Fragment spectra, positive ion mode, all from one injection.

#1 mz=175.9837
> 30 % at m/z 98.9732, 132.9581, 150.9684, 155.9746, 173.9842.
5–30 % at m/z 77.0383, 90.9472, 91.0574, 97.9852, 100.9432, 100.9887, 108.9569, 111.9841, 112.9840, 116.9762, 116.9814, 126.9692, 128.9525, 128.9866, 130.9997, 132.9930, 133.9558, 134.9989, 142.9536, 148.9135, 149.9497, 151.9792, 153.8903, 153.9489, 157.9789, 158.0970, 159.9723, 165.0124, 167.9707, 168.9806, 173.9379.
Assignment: Formula: undetermined. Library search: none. Retention 899 s.

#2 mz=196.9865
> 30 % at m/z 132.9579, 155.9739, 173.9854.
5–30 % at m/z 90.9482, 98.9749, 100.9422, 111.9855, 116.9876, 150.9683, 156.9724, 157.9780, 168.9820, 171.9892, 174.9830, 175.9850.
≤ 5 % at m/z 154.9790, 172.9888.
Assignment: Reads as inorganic or metal-containing ion. Estimated probability 0.80. Retention 899 s.

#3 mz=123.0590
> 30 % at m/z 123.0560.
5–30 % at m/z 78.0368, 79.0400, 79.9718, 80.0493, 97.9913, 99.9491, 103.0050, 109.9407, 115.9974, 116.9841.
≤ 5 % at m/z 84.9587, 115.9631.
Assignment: Mass differences fit CH3NO to 78.0368. Formula: undetermined. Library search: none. Retention 900 s.

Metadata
MS platform: maXis
Sample: run type: pooled QC
Dataset: CalTech murine model autism study
Tags: mouse, autism, fecal, brain, placenta, intestine
